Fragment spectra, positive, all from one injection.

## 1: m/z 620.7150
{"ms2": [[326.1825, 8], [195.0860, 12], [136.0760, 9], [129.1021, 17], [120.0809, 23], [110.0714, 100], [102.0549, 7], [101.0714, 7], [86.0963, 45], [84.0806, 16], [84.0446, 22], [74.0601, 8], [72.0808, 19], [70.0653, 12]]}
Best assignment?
By mass alone: 136.0760 C8H10NO+, 129.1021 C6H13N2O+, 120.0809 C8H10N+, 110.0714 C5H8N3+, 102.0549 C4H8NO2+, 101.0714 C4H9N2O+, 86.0963 C5H12N+, 84.0806 C5H10N+, 84.0446 C4H6NO+, 74.0601 C3H8NO+, 72.0808 C4H10N+, 70.0653 C4H8N+. The spectrum may be mixed. tR 476 s. CE 32.

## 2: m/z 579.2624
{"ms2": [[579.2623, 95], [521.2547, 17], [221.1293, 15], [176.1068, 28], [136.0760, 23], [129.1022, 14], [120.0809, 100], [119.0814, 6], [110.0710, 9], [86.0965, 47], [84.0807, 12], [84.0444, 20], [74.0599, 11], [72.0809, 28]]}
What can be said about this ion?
By mass alone: 136.0760 C8H10NO+, 129.1022 C6H13N2O+, 120.0809 C8H10N+, 119.0814 C4H11N2O2+, 110.0710 C5H8N3+, 86.0965 C5H12N+, 84.0807 C5H10N+, 84.0444 C4H6NO+, 74.0599 C3H8NO+, 72.0809 C4H10N+. Candidate ion formulas, none certain: C22H39N6O12+ (score 0.37, explains 92%). tR 478 s. CE 32.

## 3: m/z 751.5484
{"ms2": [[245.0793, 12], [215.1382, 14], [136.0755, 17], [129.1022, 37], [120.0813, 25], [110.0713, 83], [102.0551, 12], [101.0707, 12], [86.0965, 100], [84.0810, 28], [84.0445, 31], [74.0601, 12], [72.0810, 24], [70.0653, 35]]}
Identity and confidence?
By mass alone: 136.0755 C8H10NO+, 129.1022 C6H13N2O+, 120.0813 C8H10N+, 110.0713 C5H8N3+, 102.0551 C4H8NO2+, 101.0707 C4H9N2O+, 86.0965 C5H12N+, 84.0810 C5H10N+, 84.0445 C4H6NO+, 74.0601 C3H8NO+, 72.0810 C4H10N+, 70.0653 C4H8N+. The spectrum may be mixed. tR 478 s. CE 32.

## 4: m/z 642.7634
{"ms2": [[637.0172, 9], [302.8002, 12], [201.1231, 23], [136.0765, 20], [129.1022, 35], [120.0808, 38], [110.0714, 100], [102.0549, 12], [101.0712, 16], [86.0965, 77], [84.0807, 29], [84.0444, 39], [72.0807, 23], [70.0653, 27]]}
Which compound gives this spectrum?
By mass alone: 129.1022 C6H13N2O+, 120.0808 C8H10N+, 110.0714 C5H8N3+, 102.0549 C4H8NO2+, 101.0712 C4H9N2O+, 86.0965 C5H12N+, 84.0807 C5H10N+, 84.0444 C4H6NO+, 72.0807 C4H10N+, 70.0653 C4H8N+. The spectrum may be mixed. tR 481 s. CE 32.

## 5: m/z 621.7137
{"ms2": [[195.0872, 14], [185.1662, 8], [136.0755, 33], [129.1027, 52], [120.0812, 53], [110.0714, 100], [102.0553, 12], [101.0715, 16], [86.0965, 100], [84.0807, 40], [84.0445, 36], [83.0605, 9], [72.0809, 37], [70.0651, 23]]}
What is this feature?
By mass alone: 136.0755 C8H10NO+, 129.1027 C6H13N2O+, 120.0812 C8H10N+, 110.0714 C5H8N3+, 102.0553 C4H8NO2+, 101.0715 C4H9N2O+, 86.0965 C5H12N+, 84.0807 C5H10N+, 84.0445 C4H6NO+, 83.0605 C4H7N2+, 72.0809 C4H10N+, 70.0651 C4H8N+. tR 481 s. CE 32.

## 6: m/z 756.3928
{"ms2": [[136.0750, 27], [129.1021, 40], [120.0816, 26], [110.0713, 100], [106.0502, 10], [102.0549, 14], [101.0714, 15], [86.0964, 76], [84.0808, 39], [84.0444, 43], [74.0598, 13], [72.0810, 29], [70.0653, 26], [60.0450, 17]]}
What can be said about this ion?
By mass alone: 129.1021 C6H13N2O+, 110.0713 C5H8N3+, 106.0502 C3H8NO3+, 102.0549 C4H8NO2+, 101.0714 C4H9N2O+, 86.0964 C5H12N+, 84.0808 C5H10N+, 84.0444 C4H6NO+, 74.0598 C3H8NO+, 72.0810 C4H10N+, 70.0653 C4H8N+, 60.0450 C2H6NO+. The spectrum may be mixed. tR 481 s. CE 32.

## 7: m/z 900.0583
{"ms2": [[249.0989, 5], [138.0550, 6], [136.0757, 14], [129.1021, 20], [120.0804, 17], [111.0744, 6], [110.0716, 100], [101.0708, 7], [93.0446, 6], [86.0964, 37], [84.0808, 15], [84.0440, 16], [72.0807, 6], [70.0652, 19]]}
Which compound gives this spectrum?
By mass alone: 138.0550 C7H8NO2+, 136.0757 C8H10NO+, 129.1021 C6H13N2O+, 120.0804 C8H10N+, 110.0716 C5H8N3+, 101.0708 C4H9N2O+, 93.0446 C5H5N2+, 86.0964 C5H12N+, 84.0808 C5H10N+, 84.0440 C4H6NO+, 72.0807 C4H10N+, 70.0652 C4H8N+. tR 483 s. CE 32.

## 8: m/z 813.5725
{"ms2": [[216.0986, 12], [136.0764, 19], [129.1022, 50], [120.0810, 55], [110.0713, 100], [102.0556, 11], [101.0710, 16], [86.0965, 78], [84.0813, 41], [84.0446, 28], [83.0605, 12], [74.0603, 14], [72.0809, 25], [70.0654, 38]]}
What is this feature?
By mass alone: 136.0764 C8H10NO+, 129.1022 C6H13N2O+, 120.0810 C8H10N+, 110.0713 C5H8N3+, 102.0556 C4H8NO2+, 101.0710 C4H9N2O+, 86.0965 C5H12N+, 84.0813 C5H10N+, 84.0446 C4H6NO+, 83.0605 C4H7N2+, 74.0603 C3H8NO+, 72.0809 C4H10N+, 70.0654 C4H8N+. The spectrum may be mixed. tR 483 s. CE 32.

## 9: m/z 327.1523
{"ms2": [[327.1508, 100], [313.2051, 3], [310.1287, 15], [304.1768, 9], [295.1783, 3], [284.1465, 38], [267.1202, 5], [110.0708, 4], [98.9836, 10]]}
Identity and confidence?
Precursor loses HNCO to 284.1465. By mass alone: 110.0708 C5H8N3+. tR 484 s. CE 32.

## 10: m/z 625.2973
{"ms2": [[195.0869, 12], [136.0757, 34, "C8H10NO+"], [129.1026, 38, "C6H13N2O+"], [120.0808, 40, "C8H10N+"], [110.0716, 77, "C5H8N3+"], [102.0556, 12, "C4H8NO2+"], [101.0711, 9, "C4H9N2O+"], [87.0992, 6], [86.0965, 100, "C5H12N+"], [84.0810, 26, "C5H10N+"], [84.0446, 36, "C4H6NO+"], [74.0600, 11, "C3H8NO+"], [72.0809, 28, "C4H10N+"], [70.0653, 10, "C4H8N+"]]}
What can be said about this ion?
Best ion formula, uncertain: C31H41N6O8+. The call may need more than this one scan. tR 484 s. CE 32.
Structure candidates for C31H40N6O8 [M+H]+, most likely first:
  NC(=O)CCC(NC(=O)C(N)Cc1ccccc1)C(=O)N1CCCC1C(=O)NC(CO)C(=O)NC(Cc1ccccc1)C(=O)O: 27%
  something else: 73%

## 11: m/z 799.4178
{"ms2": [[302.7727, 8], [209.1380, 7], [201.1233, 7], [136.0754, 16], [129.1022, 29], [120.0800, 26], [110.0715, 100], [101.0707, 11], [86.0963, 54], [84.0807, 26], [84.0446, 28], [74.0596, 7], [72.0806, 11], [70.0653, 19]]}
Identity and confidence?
By mass alone: 136.0754 C8H10NO+, 129.1022 C6H13N2O+, 110.0715 C5H8N3+, 101.0707 C4H9N2O+, 86.0963 C5H12N+, 84.0807 C5H10N+, 84.0446 C4H6NO+, 74.0596 C3H8NO+, 72.0806 C4H10N+, 70.0653 C4H8N+. tR 485 s. CE 32.

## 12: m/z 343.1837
{"ms2": [[343.1843, 100, "C14H28N2NaO6+ precursor"], [311.1582, 13, "C13H24N2NaO5+ (CH4O lost)"], [268.1520, 69, "C12H23NNaO4+ (C2H5NO2 lost)"]]}
Best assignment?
Best ion formula, uncertain: C14H28N2NaO6+. tR 485 s. CE 32.

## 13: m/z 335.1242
{"ms2": [[335.1242, 100, "C16H19N2O6+ precursor"], [317.1146, 3, "C16H17N2O5+ (H2O lost)"], [302.8159, 2], [216.0638, 2, "C9H12O6+•"], [196.0607, 8, "C9H10NO4+"], [178.0508, 10, "C9H8NO3+"]]}
What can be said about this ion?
Best ion formula, uncertain: C16H19N2O6+. tR 486 s. CE 32.

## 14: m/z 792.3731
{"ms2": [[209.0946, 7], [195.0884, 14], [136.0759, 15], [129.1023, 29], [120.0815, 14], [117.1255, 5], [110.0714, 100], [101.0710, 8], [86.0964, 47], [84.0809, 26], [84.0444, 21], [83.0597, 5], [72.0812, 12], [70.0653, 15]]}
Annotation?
By mass alone: 136.0759 C8H10NO+, 129.1023 C6H13N2O+, 120.0815 C8H10N+, 110.0714 C5H8N3+, 101.0710 C4H9N2O+, 86.0964 C5H12N+, 84.0809 C5H10N+, 84.0444 C4H6NO+, 72.0812 C4H10N+, 70.0653 C4H8N+. The spectrum may be mixed. tR 490 s. CE 32.

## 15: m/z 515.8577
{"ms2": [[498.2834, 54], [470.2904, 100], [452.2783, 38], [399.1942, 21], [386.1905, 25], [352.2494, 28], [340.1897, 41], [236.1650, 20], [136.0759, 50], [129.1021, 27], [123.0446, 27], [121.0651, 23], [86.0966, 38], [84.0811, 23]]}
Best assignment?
By mass alone: 136.0759 C8H10NO+, 129.1021 C6H13N2O+, 123.0446 C7H7O2+, 121.0651 C8H9O+, 86.0966 C5H12N+, 84.0811 C5H10N+. The spectrum may be mixed. tR 491 s. CE 32.

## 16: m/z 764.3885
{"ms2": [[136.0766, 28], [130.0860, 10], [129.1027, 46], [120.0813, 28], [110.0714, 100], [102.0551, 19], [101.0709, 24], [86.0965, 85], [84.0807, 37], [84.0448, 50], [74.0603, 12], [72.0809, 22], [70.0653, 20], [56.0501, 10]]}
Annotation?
By mass alone: 130.0860 C6H12NO2+, 129.1027 C6H13N2O+, 120.0813 C8H10N+, 110.0714 C5H8N3+, 102.0551 C4H8NO2+, 101.0709 C4H9N2O+, 86.0965 C5H12N+, 84.0807 C5H10N+, 84.0448 C4H6NO+, 74.0603 C3H8NO+, 72.0809 C4H10N+, 70.0653 C4H8N+, 56.0501 C3H6N+. The spectrum may be mixed. tR 491 s. CE 32.

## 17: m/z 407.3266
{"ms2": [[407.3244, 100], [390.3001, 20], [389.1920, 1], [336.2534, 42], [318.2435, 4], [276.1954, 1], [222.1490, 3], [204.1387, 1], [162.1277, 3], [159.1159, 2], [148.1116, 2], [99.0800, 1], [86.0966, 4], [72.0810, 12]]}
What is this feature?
Precursor loses NH3 to 390.3001. Candidate ion formulas, none certain: C24H43N2O3+ (score 0.98, explains 89%). Top candidate: [M+H]+ of C24H42N2O3. Assuming C24H43N2O3+: assigned ions: 390.3001 C24H40NO3+, 336.2534 C20H34NO3+, 318.2435 C20H32NO2+, 222.1490 C13H20NO2+, 162.1277 C11H16N+, 148.1116 C10H14N+, 86.0966 C5H12N+, 72.0810 C4H10N+. The spectrum may be mixed. tR 492 s. CE 32.

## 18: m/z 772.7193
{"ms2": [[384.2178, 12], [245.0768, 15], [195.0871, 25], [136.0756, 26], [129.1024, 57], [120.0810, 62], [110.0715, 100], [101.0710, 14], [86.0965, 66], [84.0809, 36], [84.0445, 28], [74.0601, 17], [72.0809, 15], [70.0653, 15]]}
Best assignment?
By mass alone: 136.0756 C8H10NO+, 129.1024 C6H13N2O+, 120.0810 C8H10N+, 110.0715 C5H8N3+, 101.0710 C4H9N2O+, 86.0965 C5H12N+, 84.0809 C5H10N+, 84.0445 C4H6NO+, 74.0601 C3H8NO+, 72.0809 C4H10N+, 70.0653 C4H8N+. The spectrum may be mixed. tR 492 s. CE 32.

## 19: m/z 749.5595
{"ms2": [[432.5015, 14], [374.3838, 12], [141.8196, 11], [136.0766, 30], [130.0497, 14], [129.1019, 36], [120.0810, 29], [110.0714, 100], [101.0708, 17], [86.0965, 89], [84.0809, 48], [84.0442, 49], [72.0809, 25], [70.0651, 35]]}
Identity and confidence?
By mass alone: 130.0497 C5H8NO3+, 120.0810 C8H10N+, 110.0714 C5H8N3+, 101.0708 C4H9N2O+, 86.0965 C5H12N+, 84.0809 C5H10N+, 84.0442 C4H6NO+, 72.0809 C4H10N+, 70.0651 C4H8N+. tR 492 s. CE 32.

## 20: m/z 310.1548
{"ms2": [[310.1537, 100, "C18H20N3O2+ precursor"], [296.9164, 4], [264.8743, 3], [263.8972, 2], [236.8775, 2], [220.8756, 2], [217.0968, 8, "C12H13N2O2+ (C6H7N lost)"], [208.8812, 4], [200.0150, 3], [195.0922, 30, "C13H11N2+"], [190.8741, 2], [116.0707, 36, "C5H10NO2+"], [86.0963, 2, "C5H12N+"], [70.0654, 17, "C4H8N+"]]}
Best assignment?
Best ion formula, uncertain: C18H20N3O2+. tR 494 s. CE 32.
Structure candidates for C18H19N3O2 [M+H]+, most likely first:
  O=C(O)C1CCCN1C(=Nc1ccccc1)Nc1ccccc1 (in silico): 15%
  something else: 85%

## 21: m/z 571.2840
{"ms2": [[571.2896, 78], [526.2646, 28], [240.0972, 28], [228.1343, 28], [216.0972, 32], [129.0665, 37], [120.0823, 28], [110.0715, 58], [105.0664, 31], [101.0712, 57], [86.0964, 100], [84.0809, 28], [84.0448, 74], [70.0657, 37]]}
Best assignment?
By mass alone: 129.0665 C5H9N2O2+, 110.0715 C5H8N3+, 105.0664 C3H9N2O2+, 101.0712 C4H9N2O+, 86.0964 C5H12N+, 84.0809 C5H10N+, 84.0448 C4H6NO+, 70.0657 C4H8N+. tR 495 s. CE 32.

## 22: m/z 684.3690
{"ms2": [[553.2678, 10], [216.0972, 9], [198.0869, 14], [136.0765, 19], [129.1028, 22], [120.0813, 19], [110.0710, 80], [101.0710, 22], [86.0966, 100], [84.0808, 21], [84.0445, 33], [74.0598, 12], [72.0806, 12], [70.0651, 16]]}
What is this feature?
By mass alone: 129.1028 C6H13N2O+, 120.0813 C8H10N+, 110.0710 C5H8N3+, 101.0710 C4H9N2O+, 86.0966 C5H12N+, 84.0808 C5H10N+, 84.0445 C4H6NO+, 74.0598 C3H8NO+, 72.0806 C4H10N+, 70.0651 C4H8N+. tR 496 s. CE 32.

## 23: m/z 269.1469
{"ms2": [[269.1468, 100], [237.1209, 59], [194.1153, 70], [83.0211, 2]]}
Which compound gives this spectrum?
Precursor loses CH4O to 237.1209, C2H5NO2 to 194.1153. Candidate ion formulas, none certain: C11H22N2NaO4+ (score 0.10, explains 87%). tR 505 s. CE 32.

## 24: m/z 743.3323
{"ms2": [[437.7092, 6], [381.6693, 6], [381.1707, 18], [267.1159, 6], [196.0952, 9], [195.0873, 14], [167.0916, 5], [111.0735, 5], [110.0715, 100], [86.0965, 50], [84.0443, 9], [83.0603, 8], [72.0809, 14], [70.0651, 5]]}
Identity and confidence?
By mass alone: 110.0715 C5H8N3+, 86.0965 C5H12N+, 84.0443 C4H6NO+, 83.0603 C4H7N2+, 72.0809 C4H10N+. The spectrum may be mixed. tR 508 s. CE 32.

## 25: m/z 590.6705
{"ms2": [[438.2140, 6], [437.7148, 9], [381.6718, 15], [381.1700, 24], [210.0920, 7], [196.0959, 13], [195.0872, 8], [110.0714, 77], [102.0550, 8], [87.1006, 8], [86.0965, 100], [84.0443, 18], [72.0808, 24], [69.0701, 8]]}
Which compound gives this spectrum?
By mass alone: 110.0714 C5H8N3+, 102.0550 C4H8NO2+, 86.0965 C5H12N+, 84.0443 C4H6NO+, 72.0808 C4H10N+, 69.0701 C5H9+. The spectrum may be mixed. tR 508 s. CE 32.

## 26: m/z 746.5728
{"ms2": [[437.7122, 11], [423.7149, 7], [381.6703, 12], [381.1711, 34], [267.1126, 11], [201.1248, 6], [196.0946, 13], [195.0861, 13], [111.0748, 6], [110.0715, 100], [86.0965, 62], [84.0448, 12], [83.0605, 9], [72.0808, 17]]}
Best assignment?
By mass alone: 110.0715 C5H8N3+, 86.0965 C5H12N+, 84.0448 C4H6NO+, 83.0605 C4H7N2+, 72.0808 C4H10N+. tR 509 s. CE 32.

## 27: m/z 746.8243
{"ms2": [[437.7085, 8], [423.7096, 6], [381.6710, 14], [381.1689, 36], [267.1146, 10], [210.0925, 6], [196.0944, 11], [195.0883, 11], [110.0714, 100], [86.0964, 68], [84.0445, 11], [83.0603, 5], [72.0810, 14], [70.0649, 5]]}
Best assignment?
By mass alone: 110.0714 C5H8N3+, 86.0964 C5H12N+, 84.0445 C4H6NO+, 83.0603 C4H7N2+, 72.0810 C4H10N+, 70.0649 C4H8N+. tR 509 s. CE 32.

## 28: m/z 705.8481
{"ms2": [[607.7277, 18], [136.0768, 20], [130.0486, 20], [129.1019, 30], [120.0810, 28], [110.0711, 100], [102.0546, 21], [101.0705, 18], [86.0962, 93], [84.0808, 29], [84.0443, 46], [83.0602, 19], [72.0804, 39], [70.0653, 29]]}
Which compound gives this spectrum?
By mass alone: 120.0810 C8H10N+, 110.0711 C5H8N3+, 102.0546 C4H8NO2+, 101.0705 C4H9N2O+, 86.0962 C5H12N+, 84.0808 C5H10N+, 84.0443 C4H6NO+, 83.0602 C4H7N2+, 72.0804 C4H10N+, 70.0653 C4H8N+. The spectrum may be mixed. tR 509 s. CE 32.

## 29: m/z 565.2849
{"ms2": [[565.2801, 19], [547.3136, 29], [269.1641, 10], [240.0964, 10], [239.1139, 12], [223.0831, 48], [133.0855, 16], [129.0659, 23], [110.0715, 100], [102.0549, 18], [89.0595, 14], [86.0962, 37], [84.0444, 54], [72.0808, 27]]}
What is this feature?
By mass alone: 129.0659 C5H9N2O2+, 110.0715 C5H8N3+, 102.0549 C4H8NO2+, 89.0595 C4H9O2+, 86.0962 C5H12N+, 84.0444 C4H6NO+, 72.0808 C4H10N+. The spectrum may be mixed. tR 509 s. CE 32.

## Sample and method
Instrument: Thermo Q Exactive HF-X Orbitrap
Sample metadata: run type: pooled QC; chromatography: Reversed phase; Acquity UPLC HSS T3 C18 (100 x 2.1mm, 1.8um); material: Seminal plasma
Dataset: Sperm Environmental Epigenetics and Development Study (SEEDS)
